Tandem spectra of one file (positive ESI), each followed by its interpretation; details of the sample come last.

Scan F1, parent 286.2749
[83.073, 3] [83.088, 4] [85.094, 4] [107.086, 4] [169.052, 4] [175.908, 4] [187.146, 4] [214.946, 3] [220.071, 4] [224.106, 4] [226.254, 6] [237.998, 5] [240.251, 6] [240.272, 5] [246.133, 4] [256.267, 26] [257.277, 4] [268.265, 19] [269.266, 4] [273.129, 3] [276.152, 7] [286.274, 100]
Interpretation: Ion formula C17H36NO2+; adduct and structure open. It comes off at 6.8 min.

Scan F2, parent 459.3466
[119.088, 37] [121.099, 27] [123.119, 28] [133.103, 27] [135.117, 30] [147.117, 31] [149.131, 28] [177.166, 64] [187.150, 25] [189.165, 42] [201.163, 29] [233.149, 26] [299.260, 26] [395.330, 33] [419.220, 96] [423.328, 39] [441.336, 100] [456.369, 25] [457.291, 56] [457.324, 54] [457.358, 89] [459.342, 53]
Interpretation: Mass differences fit H2O to 441.336, 2 H2O to 423.328, CH2O2 + H2O to 395.330. It comes off at 7.0 min.

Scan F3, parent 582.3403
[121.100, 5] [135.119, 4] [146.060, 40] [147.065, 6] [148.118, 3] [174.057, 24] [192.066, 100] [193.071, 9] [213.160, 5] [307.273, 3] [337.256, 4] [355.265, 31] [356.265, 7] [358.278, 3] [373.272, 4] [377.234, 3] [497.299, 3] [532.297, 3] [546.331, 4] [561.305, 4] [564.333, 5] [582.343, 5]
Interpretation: Tentative composition C34H48NO7+. A better scan would help confirm this. It comes off at 7.0 min.
Possible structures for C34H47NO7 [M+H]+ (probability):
  0.10 CC(CCC(=O)O)C1CCC2C3C(O)CC4CC(OC(=O)CC5C(=O)Nc6ccccc65)CCC4(C)C3CC(O)C12C (in silico)
  0.90 other
Peak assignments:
  582.343: C34H48NO7+ (precursor)
  564.333: C34H46NO6+ loss of H2O
  355.265: C24H35O2+
  192.066: C10H10NO3+
  146.060: C9H8NO+
  121.100: C9H13+

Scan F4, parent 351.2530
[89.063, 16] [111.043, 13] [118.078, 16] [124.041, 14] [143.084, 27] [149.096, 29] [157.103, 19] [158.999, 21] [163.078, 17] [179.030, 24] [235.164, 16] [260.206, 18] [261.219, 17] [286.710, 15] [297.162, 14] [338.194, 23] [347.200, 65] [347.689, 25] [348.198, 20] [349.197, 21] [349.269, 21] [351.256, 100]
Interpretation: Tentative composition C21H35O4+. A better scan would help confirm this. Some main peaks are unassigned, so the spectrum may be mixed. It comes off at 7.1 min.

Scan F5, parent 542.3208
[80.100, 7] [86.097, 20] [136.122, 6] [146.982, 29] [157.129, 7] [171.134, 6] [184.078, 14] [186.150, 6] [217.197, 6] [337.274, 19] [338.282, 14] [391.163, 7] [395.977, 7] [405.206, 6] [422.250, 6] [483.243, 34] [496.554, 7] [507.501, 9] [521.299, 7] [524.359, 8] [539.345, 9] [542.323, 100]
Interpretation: Tentative composition C26H50NNaO7P+. A better scan would help confirm this. It comes off at 7.1 min.

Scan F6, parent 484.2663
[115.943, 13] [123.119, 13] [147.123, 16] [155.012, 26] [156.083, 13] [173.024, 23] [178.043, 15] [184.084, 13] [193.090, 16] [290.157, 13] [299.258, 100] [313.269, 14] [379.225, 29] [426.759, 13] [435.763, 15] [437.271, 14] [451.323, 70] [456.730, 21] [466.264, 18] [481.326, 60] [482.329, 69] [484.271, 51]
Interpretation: Ion formula C21H43NO9P+; adduct and structure open. A better scan would help confirm this. It comes off at 6.9 min.

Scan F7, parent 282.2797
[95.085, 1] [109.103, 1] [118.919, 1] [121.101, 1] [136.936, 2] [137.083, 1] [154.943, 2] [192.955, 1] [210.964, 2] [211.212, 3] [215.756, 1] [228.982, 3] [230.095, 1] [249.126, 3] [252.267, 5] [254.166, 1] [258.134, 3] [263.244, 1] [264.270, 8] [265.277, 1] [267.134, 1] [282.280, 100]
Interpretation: Likely formula C18H35NO ([M+H]+, ion C18H36NO+). It comes off at 6.9 min.

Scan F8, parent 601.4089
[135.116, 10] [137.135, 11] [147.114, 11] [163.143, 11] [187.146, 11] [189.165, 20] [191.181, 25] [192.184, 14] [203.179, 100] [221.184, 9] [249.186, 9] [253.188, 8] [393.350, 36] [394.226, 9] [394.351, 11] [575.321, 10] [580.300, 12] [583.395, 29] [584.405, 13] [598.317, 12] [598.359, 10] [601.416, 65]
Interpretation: Tentative composition C36H57O7+. It comes off at 7.1 min.
Possible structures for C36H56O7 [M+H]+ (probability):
  0.14 C=C(C)C1CCC2(C(=O)OCOC(C)=O)CCC3(C)C(CCC4C5(C)CCC(OC(=O)COC)C(C)(C)C5CCC43C)C12
  0.86 other
Peak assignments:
  601.416: C36H57O7+ (precursor)
  393.350: C29H45+
  249.186: C16H25O2+
  203.179: C15H23+
  191.181: C14H23+
  189.165: C14H21+
  135.116: C10H15+

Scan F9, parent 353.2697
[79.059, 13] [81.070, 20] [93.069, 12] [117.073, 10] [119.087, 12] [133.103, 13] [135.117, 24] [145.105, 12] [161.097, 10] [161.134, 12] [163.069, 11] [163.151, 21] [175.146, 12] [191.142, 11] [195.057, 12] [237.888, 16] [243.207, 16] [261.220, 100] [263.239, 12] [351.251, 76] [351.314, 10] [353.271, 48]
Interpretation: Tentative composition C21H37O4+. It comes off at 6.9 min.
Peak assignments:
  353.271: C21H37O4+ (precursor)
  263.239: C18H31O+ loss of C3H6O3
  261.220: C18H29O+ loss of C3H8O3
  191.142: C13H19O+
  161.134: C12H17+
  161.097: C11H13O+
  135.117: C10H15+
  133.103: C10H13+
  119.087: C9H11+
  93.069: C7H9+
  81.070: C6H9+

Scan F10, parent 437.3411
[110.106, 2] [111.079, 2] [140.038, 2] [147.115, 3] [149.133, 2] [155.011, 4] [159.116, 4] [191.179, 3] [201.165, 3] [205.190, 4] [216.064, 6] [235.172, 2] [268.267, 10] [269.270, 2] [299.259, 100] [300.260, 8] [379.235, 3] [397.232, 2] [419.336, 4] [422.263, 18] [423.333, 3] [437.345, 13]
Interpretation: Tentative composition C30H45O2+. This ion alone may not settle the call. Some main peaks are unassigned, so the spectrum may be mixed. It comes off at 7.0 min.

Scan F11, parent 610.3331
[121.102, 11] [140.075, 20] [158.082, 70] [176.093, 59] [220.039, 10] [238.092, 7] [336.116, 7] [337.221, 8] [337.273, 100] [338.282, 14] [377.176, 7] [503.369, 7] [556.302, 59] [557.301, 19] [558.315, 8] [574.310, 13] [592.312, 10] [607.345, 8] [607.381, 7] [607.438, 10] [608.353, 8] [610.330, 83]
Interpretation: Mass differences fit 2 H2O to 574.310, 3 H2O to 556.302. Fragments with one fitting formula: 121.102 C9H13+. It comes off at 7.0 min.

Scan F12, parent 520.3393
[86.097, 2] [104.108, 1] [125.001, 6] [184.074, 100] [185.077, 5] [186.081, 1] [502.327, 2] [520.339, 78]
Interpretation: Likely formula C26H50NO7P ([M+H]+, ion C26H51NO7P+). It comes off at 7.1 min.
Peak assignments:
  520.339: C26H51NO7P+ (precursor)
  184.074: C5H15NO4P+
  125.001: C2H6O4P+

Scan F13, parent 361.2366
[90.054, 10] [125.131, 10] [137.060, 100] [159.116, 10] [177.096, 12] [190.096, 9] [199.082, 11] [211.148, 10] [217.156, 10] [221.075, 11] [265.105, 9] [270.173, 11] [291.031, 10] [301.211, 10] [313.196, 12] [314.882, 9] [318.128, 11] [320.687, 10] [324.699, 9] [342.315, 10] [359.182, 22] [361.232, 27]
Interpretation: Likely formula C22H32O4 ([M+H]+, ion C22H33O4+). A better scan would help confirm this. It comes off at 7.0 min.
Peak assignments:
  211.148: C16H19+
  159.116: C12H15+
  137.060: C8H9O2+
  125.131: C9H17+

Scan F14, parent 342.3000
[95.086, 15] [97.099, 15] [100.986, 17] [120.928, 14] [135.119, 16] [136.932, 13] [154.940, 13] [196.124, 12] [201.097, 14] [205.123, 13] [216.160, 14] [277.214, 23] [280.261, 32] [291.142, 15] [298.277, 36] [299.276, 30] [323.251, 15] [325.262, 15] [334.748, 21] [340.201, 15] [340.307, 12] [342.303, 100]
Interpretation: Tentative composition C20H40NO3+. Some main peaks are unassigned, so the spectrum may be mixed. It comes off at 7.0 min.

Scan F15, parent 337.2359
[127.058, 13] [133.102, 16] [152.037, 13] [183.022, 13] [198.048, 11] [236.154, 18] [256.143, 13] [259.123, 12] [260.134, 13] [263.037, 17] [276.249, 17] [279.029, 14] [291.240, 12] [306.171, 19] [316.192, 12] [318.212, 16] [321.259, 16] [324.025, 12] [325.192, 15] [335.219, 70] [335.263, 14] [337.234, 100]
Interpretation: Fragments with one fitting formula: 133.102 C10H13+. It comes off at 6.9 min.

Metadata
Source: Mus musculus
Instrument: maXis
Preparation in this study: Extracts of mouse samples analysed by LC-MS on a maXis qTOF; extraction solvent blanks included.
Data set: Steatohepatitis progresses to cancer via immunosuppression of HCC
